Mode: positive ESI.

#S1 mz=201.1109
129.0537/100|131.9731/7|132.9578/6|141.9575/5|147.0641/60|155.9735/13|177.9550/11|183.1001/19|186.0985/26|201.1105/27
C10H17O4+; most likely C10H16O4 as [M+H]+. No structure assigned. Retention time: 52 s.
Annotated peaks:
129.0537: C6H9O3+ (C4H8O lost)
147.0641: C6H11O4+ (C4H6 lost)
183.1001: C10H15O3+ (H2O lost)
201.1105: C10H17O4+ precursor

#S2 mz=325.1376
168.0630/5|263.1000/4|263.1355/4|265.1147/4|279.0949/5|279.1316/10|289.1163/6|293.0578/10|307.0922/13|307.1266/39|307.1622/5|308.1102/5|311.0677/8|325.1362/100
C15H21N2O6+; most likely C15H20N2O6 as [M+H]+. No structure assigned. Retention time: 92 s.
Annotated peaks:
263.1000: C13H15N2O4+ (C2H6O2 lost)
279.0949: C13H15N2O5+ (C2H6O lost)
279.1316: C14H19N2O4+ (CH2O2 lost)
289.1163: C15H17N2O4+ (2 H2O lost)
307.1266: C15H19N2O5+ (H2O lost)
308.1102: C15H18NO6+ (NH3 lost)
325.1362: C15H21N2O6+ precursor

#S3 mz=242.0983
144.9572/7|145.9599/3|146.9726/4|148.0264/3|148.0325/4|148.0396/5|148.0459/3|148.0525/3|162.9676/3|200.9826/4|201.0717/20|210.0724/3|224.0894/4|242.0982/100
Composition C9H17NNaO5+; not identified further. Another ion of the same compound would help confirm this. Retention time: 65 s.

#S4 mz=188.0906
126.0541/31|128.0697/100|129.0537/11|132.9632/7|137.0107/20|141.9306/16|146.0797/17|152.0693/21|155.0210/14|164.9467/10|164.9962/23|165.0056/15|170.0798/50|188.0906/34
Ion formula probably C8H14NO4+. The call may need more than this one scan. Retention time: 51 s.
Annotated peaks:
126.0541: C6H8NO2+ (C2H6O2 lost)
128.0697: C6H10NO2+ (C2H4O2 lost)
129.0537: C6H9O3+ (C2H5NO lost)
146.0797: C6H12NO3+ (C2H2O lost)
152.0693: C8H10NO2+ (2 H2O lost)
170.0798: C8H12NO3+ (H2O lost)
188.0906: C8H14NO4+ precursor

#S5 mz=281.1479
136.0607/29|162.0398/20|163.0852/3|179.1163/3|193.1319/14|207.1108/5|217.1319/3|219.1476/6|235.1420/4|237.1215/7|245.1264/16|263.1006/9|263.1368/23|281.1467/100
Ion formula probably C14H21N2O4+. Retention time: 112 s.
Annotated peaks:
163.0852: C9H11N2O+
179.1163: C10H15N2O+
193.1319: C11H17N2O+ (C3H4O3 lost)
207.1108: C11H15N2O2+ (C3H6O2 lost)
217.1319: C13H17N2O+ (CH2O2 + H2O lost)
219.1476: C13H19N2O+ (CH2O3 lost)
235.1420: C13H19N2O2+ (CH2O2 lost)
237.1215: C12H17N2O3+ (C2H4O lost)
245.1264: C14H17N2O2+ (2 H2O lost)
263.1368: C14H19N2O3+ (H2O lost)
281.1467: C14H21N2O4+ precursor

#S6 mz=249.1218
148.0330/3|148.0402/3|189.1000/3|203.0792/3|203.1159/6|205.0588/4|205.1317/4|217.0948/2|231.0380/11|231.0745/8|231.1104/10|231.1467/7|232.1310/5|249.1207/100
Ion formula probably C13H17N2O3+. Retention time: 104 s.
Annotated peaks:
189.1000: C11H13N2O+ (C2H4O2 lost)
203.0792: C11H11N2O2+ (C2H6O lost)
203.1159: C12H15N2O+ (CH2O2 lost)
205.0588: C10H9N2O3+ (C3H8 lost)
205.1317: C12H17N2O+ (CO2 lost)
217.0948: C12H13N2O2+ (CH4O lost)
231.1104: C13H15N2O2+ (H2O lost)
249.1207: C13H17N2O3+ precursor

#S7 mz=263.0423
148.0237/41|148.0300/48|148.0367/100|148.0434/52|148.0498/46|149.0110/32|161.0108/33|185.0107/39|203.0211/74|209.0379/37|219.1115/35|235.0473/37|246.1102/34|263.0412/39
Neutral losses: CO to 235.0473, C2H4O2 to 203.0211. Formula: undetermined. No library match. Retention time: 71 s.

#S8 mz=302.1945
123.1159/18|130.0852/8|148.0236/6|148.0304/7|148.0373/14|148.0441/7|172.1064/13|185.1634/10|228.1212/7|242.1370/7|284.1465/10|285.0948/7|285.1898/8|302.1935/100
Ion formula probably C15H28NO5+. Retention time: 115 s.

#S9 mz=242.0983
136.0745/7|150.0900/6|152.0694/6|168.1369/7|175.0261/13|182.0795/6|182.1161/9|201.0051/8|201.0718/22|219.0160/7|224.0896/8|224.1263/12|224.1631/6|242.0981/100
Composition C9H17NNaO5+; not identified further. Another ion of the same compound would help confirm this. Retention time: 78 s.

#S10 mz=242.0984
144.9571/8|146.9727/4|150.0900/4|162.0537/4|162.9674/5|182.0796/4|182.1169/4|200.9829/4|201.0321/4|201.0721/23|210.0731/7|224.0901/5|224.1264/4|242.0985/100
Ion formula probably C9H17NNaO5+. Retention time: 71 s.

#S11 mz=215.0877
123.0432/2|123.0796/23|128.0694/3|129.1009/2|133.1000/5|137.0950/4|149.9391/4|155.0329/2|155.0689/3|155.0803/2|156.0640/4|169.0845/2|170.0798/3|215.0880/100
Small ions: 170.0798 C8H12NO3+, 156.0640 C7H10NO3+, 155.0803 C7H11N2O2+, 155.0329 C7H7O4+. Formula: undetermined. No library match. Retention time: 81 s.

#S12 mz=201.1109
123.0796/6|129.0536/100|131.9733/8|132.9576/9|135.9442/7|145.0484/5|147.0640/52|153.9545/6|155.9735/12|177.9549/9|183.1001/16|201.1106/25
C10H17O4+; most likely C10H16O4 as [M+H]+. No structure assigned. Retention time: 77 s.
Annotated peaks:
123.0796: C8H11O+ (C2H6O3 lost)
129.0536: C6H9O3+ (C4H8O lost)
145.0484: C6H9O4+ (C4H8 lost)
147.0640: C6H11O4+ (C4H6 lost)
183.1001: C10H15O3+ (H2O lost)
201.1106: C10H17O4+ precursor

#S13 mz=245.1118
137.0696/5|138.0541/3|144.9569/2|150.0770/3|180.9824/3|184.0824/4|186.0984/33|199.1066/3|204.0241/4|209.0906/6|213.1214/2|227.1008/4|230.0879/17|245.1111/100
[M+H]+ of C10H16N2O5, probably Palythine, COC1=C(NCC(=O)O)CC(O)(CO)CC1=N. Class: Carboxylic acids and derivatives. Retention time: 52 s.
Annotated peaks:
137.0696: C7H9N2O+
138.0541: C7H8NO2+
184.0824: C8H12N2O3+•
199.1066: C9H15N2O3+ (CH2O2 lost)
209.0906: C10H13N2O3+ (2 H2O lost)
227.1008: C10H15N2O4+ (H2O lost)
230.0879: C9H14N2O5+•
245.1111: C10H17N2O5+ precursor
Structure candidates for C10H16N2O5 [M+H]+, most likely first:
Palythine, COC1=C(NCC(=O)O)CC(O)(CO)CC1=N: 0.76
not listed: 0.24

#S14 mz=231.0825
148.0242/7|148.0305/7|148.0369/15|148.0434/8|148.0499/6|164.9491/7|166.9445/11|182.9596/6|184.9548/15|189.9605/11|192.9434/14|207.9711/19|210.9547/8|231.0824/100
Ion formula probably C8H16NaO6+. The call may need more than this one scan. Retention time: 70 s.

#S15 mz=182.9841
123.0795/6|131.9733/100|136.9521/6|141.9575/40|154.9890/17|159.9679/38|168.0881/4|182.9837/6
Likely inorganic or metal-containing ion. Retention time: 68 s.

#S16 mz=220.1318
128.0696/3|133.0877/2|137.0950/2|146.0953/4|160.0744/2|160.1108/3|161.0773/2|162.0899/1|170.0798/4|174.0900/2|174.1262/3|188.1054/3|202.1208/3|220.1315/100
C13H18NO2+; most likely C13H17NO2 as [M+H]+. No structure assigned. Retention time: 105 s.
Annotated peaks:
128.0696: C6H10NO2+ (C7H8 lost)
137.0950: C9H13O+ (C4H5NO lost)
146.0953: C10H12N+ (C3H6O2 lost)
160.0744: C10H10NO+ (C3H8O lost)
160.1108: C11H14N+ (C2H4O2 lost)
162.0899: C10H12NO+ (C3H6O lost)
174.0900: C11H12NO+ (C2H6O lost)
174.1262: C12H16N+ (CH2O2 lost)
188.1054: C12H14NO+ (CH4O lost)
202.1208: C13H16NO+ (H2O lost)
220.1315: C13H18NO2+ precursor
Structure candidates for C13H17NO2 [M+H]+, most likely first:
alminoprofen, C=C(C)CNc1ccc(C(C)C(=O)O)cc1: 0.10
not listed: 0.90

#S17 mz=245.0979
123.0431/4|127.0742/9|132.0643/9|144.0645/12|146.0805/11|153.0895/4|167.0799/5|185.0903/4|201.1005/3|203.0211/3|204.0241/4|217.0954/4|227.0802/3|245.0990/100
Small ions: 167.0799 C8H11N2O2+. Formula candidates: C7H13N6O4+ (score 0.08, explains 43%). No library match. Retention time: 82 s.

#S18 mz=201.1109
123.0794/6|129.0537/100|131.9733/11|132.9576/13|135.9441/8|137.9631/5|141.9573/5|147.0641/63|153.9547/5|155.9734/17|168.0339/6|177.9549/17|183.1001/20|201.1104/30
C10H17O4+; most likely C10H16O4 as [M+H]+. No structure assigned. Retention time: 70 s.
Annotated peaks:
123.0794: C8H11O+ (C2H6O3 lost)
129.0537: C6H9O3+ (C4H8O lost)
147.0641: C6H11O4+ (C4H6 lost)
183.1001: C10H15O3+ (H2O lost)
201.1104: C10H17O4+ precursor

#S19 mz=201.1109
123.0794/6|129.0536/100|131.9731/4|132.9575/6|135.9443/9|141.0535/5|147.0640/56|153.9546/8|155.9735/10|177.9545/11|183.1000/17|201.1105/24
C10H17O4+; most likely C10H16O4 as [M+H]+. No structure assigned. Retention time: 95 s.
Annotated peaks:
123.0794: C8H11O+ (C2H6O3 lost)
129.0536: C6H9O3+ (C4H8O lost)
141.0535: C7H9O3+ (C3H8O lost)
147.0640: C6H11O4+ (C4H6 lost)
183.1000: C10H15O3+ (H2O lost)
201.1105: C10H17O4+ precursor

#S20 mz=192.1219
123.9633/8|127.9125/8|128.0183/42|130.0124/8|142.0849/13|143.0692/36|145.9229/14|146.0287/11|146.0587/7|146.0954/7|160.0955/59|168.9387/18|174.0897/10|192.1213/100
C8H18NO4+; most likely C8H17NO4 as [M+H]+. No structure assigned. Retention time: 67 s.

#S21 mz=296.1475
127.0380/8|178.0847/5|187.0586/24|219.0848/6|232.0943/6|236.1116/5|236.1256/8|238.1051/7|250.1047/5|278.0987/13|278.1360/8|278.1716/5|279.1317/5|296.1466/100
C15H22NO5+; most likely C15H21NO5 as [M+H]+. No structure assigned. Retention time: 103 s.
Annotated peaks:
127.0380: C6H7O3+
178.0847: C10H12NO2+
187.0586: C8H11O5+
232.0943: C13H14NO3+ (C2H8O2 lost)
236.1256: C13H18NO3+ (C2H4O2 lost)
238.1051: C12H16NO4+ (C3H6O lost)
250.1047: C13H16NO4+ (C2H6O lost)
278.1360: C15H20NO4+ (H2O lost)
296.1466: C15H22NO5+ precursor

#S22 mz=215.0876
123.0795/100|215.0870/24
Formula candidates: C8H16NaO5+ (score 0.08, explains 47%). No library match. Retention time: 88 s.

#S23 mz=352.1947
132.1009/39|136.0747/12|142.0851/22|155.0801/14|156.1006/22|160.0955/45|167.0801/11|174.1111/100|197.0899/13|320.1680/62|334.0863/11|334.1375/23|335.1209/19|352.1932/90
Ion formula probably C15H30NO8+. Retention time: 104 s.
Annotated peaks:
132.1009: C6H14NO2+
136.0747: C8H10NO+
142.0851: C7H12NO2+
156.1006: C8H14NO2+
160.0955: C7H14NO3+
174.1111: C8H16NO3+
320.1680: C14H26NO7+ (CH4O lost)
352.1932: C15H30NO8+ precursor

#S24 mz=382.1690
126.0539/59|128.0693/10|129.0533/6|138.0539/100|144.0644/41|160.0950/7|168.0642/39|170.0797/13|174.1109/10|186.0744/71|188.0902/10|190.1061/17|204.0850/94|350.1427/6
Tentatively alpha-Fucp-(1->3)-GlcpNAcOMe, COC1OC(CO)C(O)C(OC2OC(C)C(O)C(O)C2O)C1NC(C)=O or a related isomer (C15H27NO10, [M+H]+). Class: Organooxygen compounds. Retention time: 68 s.
Annotated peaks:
126.0539: C6H8NO2+
128.0693: C6H10NO2+
129.0533: C6H9O3+
138.0539: C7H8NO2+
144.0644: C6H10NO3+
160.0950: C7H14NO3+
168.0642: C8H10NO3+
170.0797: C8H12NO3+
174.1109: C8H16NO3+
186.0744: C8H12NO4+
188.0902: C8H14NO4+
190.1061: C8H16NO4+
204.0850: C8H14NO5+
350.1427: C14H24NO9+ (CH4O lost)
Structure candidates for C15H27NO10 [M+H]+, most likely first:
alpha-Fucp-(1->3)-GlcpNAcOMe, COC1OC(CO)C(O)C(OC2OC(C)C(O)C(O)C2O)C1NC(C)=O: 0.14
COC1OC(CO)C(OC2OC(C)C(O)C(O)C2O)C(O)C1NC(C)=O: 0.04
COC1OC(COC2OC(C)C(O)C(O)C2O)C(O)C(O)C1NC(C)=O: 0.03
not listed: 0.79

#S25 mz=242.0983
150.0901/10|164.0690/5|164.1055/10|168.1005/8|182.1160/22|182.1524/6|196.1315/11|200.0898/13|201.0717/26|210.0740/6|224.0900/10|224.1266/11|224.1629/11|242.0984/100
Composition C9H17NNaO5+; not identified further. Another ion of the same compound would help confirm this. Retention time: 100 s.

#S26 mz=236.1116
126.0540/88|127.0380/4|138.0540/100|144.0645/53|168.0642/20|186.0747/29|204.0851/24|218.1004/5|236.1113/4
Likely Methyl 2-acetamido-2-deoxy-glucopyranoside, COC1OC(CO)C(O)C(O)C1NC(C)=O or a close isomer (C9H17NO6, [M+H]+). Class: Organooxygen compounds. Retention time: 54 s.
Annotated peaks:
126.0540: C6H8NO2+
127.0380: C6H7O3+
138.0540: C7H8NO2+ (C2H10O4 lost)
144.0645: C6H10NO3+ (C3H8O3 lost)
168.0642: C8H10NO3+ (CH8O3 lost)
186.0747: C8H12NO4+ (CH6O2 lost)
204.0851: C8H14NO5+ (CH4O lost)
218.1004: C9H16NO5+ (H2O lost)
236.1113: C9H18NO6+ precursor

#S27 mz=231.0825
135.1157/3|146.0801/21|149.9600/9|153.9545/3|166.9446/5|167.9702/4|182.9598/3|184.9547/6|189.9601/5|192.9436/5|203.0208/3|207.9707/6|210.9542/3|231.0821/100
Formula: undetermined. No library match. Retention time: 57 s.

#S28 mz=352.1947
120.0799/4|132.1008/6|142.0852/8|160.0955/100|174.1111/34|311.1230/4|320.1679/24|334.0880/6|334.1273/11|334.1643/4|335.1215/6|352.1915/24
C15H30NO8+; most likely C15H29NO8 as [M+H]+. No structure assigned. Retention time: 116 s.
Annotated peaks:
120.0799: C8H10N+
132.1008: C6H14NO2+
142.0852: C7H12NO2+
160.0955: C7H14NO3+
174.1111: C8H16NO3+
320.1679: C14H26NO7+ (CH4O lost)
352.1915: C15H30NO8+ precursor
Structure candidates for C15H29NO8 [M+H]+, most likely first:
COC1OC(CO)C(OC2OC(CO)C(C)C(O)C2N)C(O)C1C: 0.11
not listed: 0.89

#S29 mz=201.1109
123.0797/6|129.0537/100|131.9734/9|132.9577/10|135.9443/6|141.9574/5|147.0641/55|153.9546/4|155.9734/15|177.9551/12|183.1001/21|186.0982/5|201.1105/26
C10H17O4+; most likely C10H16O4 as [M+H]+. No structure assigned. Retention time: 58 s.
Annotated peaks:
123.0797: C8H11O+ (C2H6O3 lost)
129.0537: C6H9O3+ (C4H8O lost)
147.0641: C6H11O4+ (C4H6 lost)
183.1001: C10H15O3+ (H2O lost)
201.1105: C10H17O4+ precursor

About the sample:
Listed for the study as a whole: Synechococcus, environmental samples
Mass spectrometer: Orbitrap Fusion
Preparation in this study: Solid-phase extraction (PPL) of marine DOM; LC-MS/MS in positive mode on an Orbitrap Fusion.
Method: positive mode MS2, Orbitrap Fusion
Material: marine DOM (PPL extract)
Dataset: DOM Interlab-LCMS 2021 - lab20
MassIVE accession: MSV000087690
